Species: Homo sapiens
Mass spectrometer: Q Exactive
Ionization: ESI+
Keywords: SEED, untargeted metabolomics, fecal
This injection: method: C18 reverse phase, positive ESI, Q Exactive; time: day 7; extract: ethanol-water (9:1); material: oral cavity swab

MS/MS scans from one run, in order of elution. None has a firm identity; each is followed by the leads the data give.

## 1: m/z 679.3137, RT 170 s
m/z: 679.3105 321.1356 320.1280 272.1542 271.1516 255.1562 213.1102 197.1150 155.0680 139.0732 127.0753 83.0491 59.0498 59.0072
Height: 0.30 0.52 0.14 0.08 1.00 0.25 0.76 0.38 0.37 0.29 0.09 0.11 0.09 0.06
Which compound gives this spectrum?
By mass alone: 59.0498 C3H7O+. Ranked ion formulas (unconfirmed): C33H52NaO11S+ (score 0.14, explains 93%).

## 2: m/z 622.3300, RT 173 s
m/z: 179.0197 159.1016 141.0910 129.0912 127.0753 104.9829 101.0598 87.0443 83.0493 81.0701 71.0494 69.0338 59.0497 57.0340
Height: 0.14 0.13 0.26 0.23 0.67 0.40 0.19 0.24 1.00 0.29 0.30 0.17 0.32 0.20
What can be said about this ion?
By mass alone: 87.0443 C4H7O2+, 81.0701 C6H9+, 59.0497 C3H7O+, 57.0340 C3H5O+.

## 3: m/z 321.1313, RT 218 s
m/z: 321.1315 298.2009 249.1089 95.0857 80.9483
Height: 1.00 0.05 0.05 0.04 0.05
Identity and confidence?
Ion formula C15H22NaO6+; adduct and structure open.

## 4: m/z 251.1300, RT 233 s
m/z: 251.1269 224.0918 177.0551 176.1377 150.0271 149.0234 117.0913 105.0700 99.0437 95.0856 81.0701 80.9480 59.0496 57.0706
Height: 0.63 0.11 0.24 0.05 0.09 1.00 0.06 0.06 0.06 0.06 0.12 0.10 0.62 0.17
assignment: [C14H19O4+ precursor] - [C10H9O3+] - - [C8H5O3+] [C6H13O2+] [C8H9+] [C5H7O2+] [C7H11+] [C6H9+] - [C3H7O+] [C4H9+]
Annotation?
Ion C14H19O4+, likely [M+H]+ of C14H18O4; structure open. Class: Benzene and substituted derivatives. Confidence 0.93.
Ranked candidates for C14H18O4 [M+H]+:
2-O-butyl 1-O-ethyl benzene-1,2-dicarboxylate, CCCCOC(=O)c1ccccc1C(=O)OCC, p=0.07
1-O-ethyl 2-O-(2-methylpropyl) benzene-1,2-dicarboxylate, CCOC(=O)c1ccccc1C(=O)OCC(C)C, p=0.04
other, p=0.89

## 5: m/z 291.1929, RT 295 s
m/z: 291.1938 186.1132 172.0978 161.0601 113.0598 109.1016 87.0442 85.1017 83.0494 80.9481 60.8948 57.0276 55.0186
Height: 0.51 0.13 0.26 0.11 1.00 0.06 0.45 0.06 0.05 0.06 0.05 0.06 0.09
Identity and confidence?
By mass alone: 172.0978 C8H14NO3+, 109.1016 C8H13+, 87.0442 C4H7O2+, 85.1017 C6H13+, 55.0186 C3H3O+. Ranked ion formulas (unconfirmed): C13H27N2O5+ (score 0.10, explains 77%).

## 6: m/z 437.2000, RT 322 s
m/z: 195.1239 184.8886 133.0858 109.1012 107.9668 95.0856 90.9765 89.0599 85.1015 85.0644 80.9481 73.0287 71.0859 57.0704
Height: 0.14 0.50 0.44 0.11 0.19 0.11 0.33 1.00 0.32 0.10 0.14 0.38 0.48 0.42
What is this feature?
By mass alone: 109.1012 C8H13+, 95.0856 C7H11+, 89.0599 C4H9O2+, 85.1015 C6H13+, 73.0287 C3H5O2+, 71.0859 C5H11+, 57.0704 C4H9+.

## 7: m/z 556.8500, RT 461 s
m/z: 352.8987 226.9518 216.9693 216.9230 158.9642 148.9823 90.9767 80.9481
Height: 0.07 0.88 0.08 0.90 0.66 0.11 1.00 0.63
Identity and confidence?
Likely inorganic or metal-containing ion. Confidence 0.80.

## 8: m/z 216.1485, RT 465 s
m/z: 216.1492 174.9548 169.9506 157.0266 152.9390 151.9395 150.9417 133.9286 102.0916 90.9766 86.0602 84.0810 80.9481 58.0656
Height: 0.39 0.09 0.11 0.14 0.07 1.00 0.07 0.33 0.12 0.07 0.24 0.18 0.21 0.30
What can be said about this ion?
By mass alone: 84.0810 C5H10N+, 58.0656 C3H8N+.
